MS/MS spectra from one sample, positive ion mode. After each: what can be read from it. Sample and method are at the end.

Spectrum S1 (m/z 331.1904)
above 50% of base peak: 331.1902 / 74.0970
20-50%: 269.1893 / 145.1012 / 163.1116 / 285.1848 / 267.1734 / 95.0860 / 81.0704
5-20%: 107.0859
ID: The ion is C20H27O4+. It comes off at 3.5 min.
Assigned peaks: m/z 81.0704 C6H9+; m/z 95.0860 C7H11+; m/z 107.0859 C8H11+; m/z 163.1116 C11H15O+; m/z 285.1848 C19H25O2+ loss of CH2O2; m/z 331.1902 C20H27O4+ precursor

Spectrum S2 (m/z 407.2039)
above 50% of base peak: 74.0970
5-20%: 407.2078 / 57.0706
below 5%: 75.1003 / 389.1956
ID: C20H32NaO7+; most likely C20H32O7 as [M+Na]+. No structure assigned. Much of the strong signal is not assigned to this ion. It comes off at 3.5 min.

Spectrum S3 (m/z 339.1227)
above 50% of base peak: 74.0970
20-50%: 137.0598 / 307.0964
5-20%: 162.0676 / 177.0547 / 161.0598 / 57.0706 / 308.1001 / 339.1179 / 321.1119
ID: The ion is C20H19O5+. Much of the strong signal is not assigned to this ion. It comes off at 3.5 min.

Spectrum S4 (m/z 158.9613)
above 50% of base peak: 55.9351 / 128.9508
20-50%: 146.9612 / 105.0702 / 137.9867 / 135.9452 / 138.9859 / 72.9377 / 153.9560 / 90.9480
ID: Likely inorganic or metal-containing ion. It comes off at 3.5 min.

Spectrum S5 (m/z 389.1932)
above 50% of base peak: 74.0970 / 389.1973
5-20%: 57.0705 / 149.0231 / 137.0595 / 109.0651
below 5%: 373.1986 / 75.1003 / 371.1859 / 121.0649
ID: Small ions: 149.0231 C8H5O3+, 109.0651 C7H9O+. Formula: undetermined. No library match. It comes off at 3.5 min.

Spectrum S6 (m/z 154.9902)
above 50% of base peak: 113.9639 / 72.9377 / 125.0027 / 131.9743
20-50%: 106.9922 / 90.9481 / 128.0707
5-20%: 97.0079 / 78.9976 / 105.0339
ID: Likely iron adduct ion: FeC4H7N2O+. It comes off at 3.5 min.

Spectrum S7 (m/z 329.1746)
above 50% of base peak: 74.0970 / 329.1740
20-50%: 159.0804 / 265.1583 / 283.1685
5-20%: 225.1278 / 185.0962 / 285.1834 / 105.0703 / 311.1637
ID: The ion is C20H25O4+. It comes off at 3.5 min.
Assigned peaks: m/z 105.0703 C8H9+; m/z 159.0804 C11H11O+; m/z 185.0962 C13H13O+; m/z 225.1278 C16H17O+; m/z 265.1583 C19H21O+ loss of CH2O2 + H2O; m/z 311.1637 C20H23O3+ loss of H2O; m/z 329.1740 C20H25O4+ precursor

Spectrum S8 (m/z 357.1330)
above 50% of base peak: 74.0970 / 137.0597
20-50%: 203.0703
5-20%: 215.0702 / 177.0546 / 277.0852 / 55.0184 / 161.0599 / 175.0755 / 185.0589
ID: C20H21O6+; most likely C20H20O6 as [M+H]+. No structure assigned. It comes off at 3.5 min.
Assigned peaks: m/z 55.0184 C3H3O+; m/z 137.0597 C8H9O2+; m/z 161.0599 C10H9O2+; m/z 175.0755 C11H11O2+; m/z 177.0546 C10H9O3+; m/z 203.0703 C12H11O3+; m/z 215.0702 C13H11O3+

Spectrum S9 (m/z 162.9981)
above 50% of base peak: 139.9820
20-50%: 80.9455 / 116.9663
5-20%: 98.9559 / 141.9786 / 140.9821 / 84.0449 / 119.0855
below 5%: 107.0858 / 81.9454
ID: Likely inorganic or metal-containing ion. It comes off at 3.5 min.

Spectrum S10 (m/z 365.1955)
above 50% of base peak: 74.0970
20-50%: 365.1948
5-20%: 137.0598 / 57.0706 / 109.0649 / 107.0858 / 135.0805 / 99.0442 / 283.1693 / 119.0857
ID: C20H29O6+; most likely C20H28O6 as [M+H]+. No structure assigned. Much of the strong signal is not assigned to this ion. It comes off at 3.5 min.

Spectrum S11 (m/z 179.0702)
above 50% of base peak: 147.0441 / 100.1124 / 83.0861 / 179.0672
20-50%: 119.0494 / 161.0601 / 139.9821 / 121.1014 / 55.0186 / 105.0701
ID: Neutral losses: H2O to 161.0601, CH4O to 147.0441, C2H4O2 to 119.0494, C2H2O3 to 105.0701. Small ions: 105.0701 C8H9+, 100.1124 C6H14N+, 83.0861 C6H11+. Formula: undetermined. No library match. It comes off at 3.5 min.

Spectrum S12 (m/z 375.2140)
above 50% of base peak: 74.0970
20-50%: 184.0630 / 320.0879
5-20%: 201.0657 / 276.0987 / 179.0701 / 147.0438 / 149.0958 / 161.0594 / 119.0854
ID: The ion is C20H32NaO5+. This ion alone may not settle the call. Much of the strong signal is not assigned to this ion. It comes off at 3.5 min.

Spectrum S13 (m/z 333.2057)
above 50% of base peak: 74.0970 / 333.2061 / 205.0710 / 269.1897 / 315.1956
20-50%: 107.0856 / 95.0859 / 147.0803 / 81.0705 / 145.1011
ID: The ion is C20H29O4+. It comes off at 3.6 min.
Assigned peaks: m/z 81.0705 C6H9+; m/z 95.0859 C7H11+; m/z 107.0856 C8H11+; m/z 147.0803 C10H11O+; m/z 269.1897 C19H25O+ loss of CH2O2 + H2O; m/z 315.1956 C20H27O3+ loss of H2O; m/z 333.2061 C20H29O4+ precursor

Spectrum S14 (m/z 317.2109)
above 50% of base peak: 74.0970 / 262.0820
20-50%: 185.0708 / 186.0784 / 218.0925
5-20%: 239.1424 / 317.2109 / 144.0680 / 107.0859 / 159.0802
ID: Tentative composition C20H29O3+. Much of the strong signal is not assigned to this ion. It comes off at 3.6 min.

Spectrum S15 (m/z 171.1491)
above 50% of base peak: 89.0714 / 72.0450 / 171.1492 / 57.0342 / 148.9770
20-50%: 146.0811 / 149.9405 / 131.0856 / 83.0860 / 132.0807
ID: C9H19N2O+; most likely C9H18N2O as [M+H]+. No structure assigned. It comes off at 3.6 min.

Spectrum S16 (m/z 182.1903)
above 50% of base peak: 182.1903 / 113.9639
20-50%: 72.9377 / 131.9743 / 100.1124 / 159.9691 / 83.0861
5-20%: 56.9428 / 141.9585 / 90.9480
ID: Tentative composition C12H24N+. Much of the strong signal is not assigned to this ion. It comes off at 3.6 min.

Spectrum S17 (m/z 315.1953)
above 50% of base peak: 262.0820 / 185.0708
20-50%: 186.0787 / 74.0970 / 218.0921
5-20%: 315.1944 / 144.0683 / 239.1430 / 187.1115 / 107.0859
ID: Tentative composition C20H27O3+. Much of the strong signal is not assigned to this ion. It comes off at 3.6 min.

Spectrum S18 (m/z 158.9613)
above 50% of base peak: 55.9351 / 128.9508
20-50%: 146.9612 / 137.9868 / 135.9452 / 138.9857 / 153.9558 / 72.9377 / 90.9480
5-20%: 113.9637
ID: Likely inorganic or metal-containing ion. It comes off at 3.6 min.

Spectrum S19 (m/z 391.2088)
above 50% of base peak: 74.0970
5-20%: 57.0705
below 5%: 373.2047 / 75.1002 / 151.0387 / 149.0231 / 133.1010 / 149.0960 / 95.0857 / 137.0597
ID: C20H32NaO6+; most likely C20H32O6 as [M+Na]+. No structure assigned. Much of the strong signal is not assigned to this ion. It comes off at 3.6 min.

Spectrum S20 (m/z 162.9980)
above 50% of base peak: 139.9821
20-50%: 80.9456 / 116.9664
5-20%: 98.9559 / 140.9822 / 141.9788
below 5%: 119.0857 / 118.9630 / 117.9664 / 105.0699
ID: Likely inorganic or metal-containing ion. It comes off at 3.6 min.

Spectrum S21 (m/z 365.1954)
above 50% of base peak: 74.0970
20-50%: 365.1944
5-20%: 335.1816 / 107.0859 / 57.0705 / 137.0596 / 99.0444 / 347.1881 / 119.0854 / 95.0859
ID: C20H29O6+; most likely C20H28O6 as [M+H]+. No structure assigned. Much of the strong signal is not assigned to this ion. It comes off at 3.6 min.

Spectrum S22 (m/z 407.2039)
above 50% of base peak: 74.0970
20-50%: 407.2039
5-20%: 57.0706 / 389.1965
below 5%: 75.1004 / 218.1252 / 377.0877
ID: Tentative composition C20H32NaO7+. This ion alone may not settle the call. Much of the strong signal is not assigned to this ion. It comes off at 3.6 min.

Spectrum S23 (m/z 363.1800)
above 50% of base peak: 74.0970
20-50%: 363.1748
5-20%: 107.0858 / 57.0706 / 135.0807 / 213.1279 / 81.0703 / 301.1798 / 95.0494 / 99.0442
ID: The ion is C20H27O6+. Much of the strong signal is not assigned to this ion. It comes off at 3.6 min.

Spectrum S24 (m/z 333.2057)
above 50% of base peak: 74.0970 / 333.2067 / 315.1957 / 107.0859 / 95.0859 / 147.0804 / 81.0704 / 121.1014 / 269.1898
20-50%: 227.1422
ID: The ion is C20H29O4+. It comes off at 3.7 min.
Assigned peaks: m/z 81.0704 C6H9+; m/z 95.0859 C7H11+; m/z 107.0859 C8H11+; m/z 147.0804 C10H11O+; m/z 269.1898 C19H25O+ loss of CH2O2 + H2O; m/z 315.1957 C20H27O3+ loss of H2O; m/z 333.2067 C20H29O4+ precursor

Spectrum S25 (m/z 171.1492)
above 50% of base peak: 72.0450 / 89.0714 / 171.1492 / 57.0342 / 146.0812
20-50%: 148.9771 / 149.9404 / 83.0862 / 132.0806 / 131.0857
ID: C9H19N2O+; most likely C9H18N2O as [M+H]+. No structure assigned. It comes off at 3.7 min.

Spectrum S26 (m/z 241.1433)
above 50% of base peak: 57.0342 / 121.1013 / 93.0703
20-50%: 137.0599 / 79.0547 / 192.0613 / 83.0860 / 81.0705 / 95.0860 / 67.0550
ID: C13H21O4+; most likely C13H20O4 as [M+H]+. No structure assigned. It comes off at 3.7 min.
Assigned peaks: m/z 57.0342 C3H5O+; m/z 67.0550 C5H7+; m/z 79.0547 C6H7+; m/z 81.0705 C6H9+; m/z 83.0860 C6H11+; m/z 93.0703 C7H9+; m/z 95.0860 C7H11+; m/z 137.0599 C8H9O2+

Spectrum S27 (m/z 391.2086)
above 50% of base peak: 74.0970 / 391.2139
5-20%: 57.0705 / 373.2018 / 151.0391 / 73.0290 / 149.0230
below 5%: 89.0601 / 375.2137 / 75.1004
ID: Small ions: 74.0970 C4H12N+. Formula: undetermined. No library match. It comes off at 3.7 min.

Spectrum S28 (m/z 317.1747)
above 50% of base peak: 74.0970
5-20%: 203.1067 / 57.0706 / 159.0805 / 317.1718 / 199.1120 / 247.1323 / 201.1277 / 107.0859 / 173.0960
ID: Tentative composition C19H25O4+. Much of the strong signal is not assigned to this ion. It comes off at 3.7 min.

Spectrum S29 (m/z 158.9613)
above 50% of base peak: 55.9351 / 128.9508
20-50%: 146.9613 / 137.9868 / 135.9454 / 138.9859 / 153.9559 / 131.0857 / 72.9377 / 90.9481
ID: Likely inorganic or metal-containing ion. It comes off at 3.7 min.

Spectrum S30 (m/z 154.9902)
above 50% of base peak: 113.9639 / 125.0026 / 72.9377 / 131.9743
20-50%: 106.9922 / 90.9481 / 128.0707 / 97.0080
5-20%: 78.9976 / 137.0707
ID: Likely iron adduct ion: FeC4H7N2O+. It comes off at 3.7 min.

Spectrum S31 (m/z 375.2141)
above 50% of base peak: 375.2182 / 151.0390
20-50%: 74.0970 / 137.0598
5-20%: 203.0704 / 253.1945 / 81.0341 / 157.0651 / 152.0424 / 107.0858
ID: Small ions: 137.0598 C8H9O2+, 107.0858 C8H11+. Formula: undetermined. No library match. It comes off at 3.7 min.

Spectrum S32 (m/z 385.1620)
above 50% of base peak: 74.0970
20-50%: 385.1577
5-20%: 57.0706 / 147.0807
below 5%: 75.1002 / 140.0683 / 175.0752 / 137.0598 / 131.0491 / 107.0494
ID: The ion is C20H26NaO6+. This ion alone may not settle the call. Much of the strong signal is not assigned to this ion. It comes off at 3.7 min.

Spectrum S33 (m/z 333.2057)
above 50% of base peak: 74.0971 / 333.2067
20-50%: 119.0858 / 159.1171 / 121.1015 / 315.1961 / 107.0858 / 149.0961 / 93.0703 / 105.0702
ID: The ion is C20H29O4+. It comes off at 3.7 min.
Assigned peaks: m/z 93.0703 C7H9+; m/z 105.0702 C8H9+; m/z 107.0858 C8H11+; m/z 119.0858 C9H11+; m/z 315.1961 C20H27O3+ loss of H2O; m/z 333.2067 C20H29O4+ precursor

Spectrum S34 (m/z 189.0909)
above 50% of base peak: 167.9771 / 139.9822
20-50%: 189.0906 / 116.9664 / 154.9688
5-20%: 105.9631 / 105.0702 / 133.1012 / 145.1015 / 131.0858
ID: The ion is C12H13O2+. This scan alone may not settle the call. Much of the strong signal is not assigned to this ion. It comes off at 3.8 min.

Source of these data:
Source given for the study: environmental samples
Acquired on: Q Exactive HF
Preparation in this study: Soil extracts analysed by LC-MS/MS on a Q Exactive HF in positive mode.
Setting: forest
Method: positive mode LC-MS/MS, Q Exactive HF
Material: forest soil
Study: Tuebingen Forest Soil Meta-Metabolome
Keywords: Soil, Meta-Metabolome
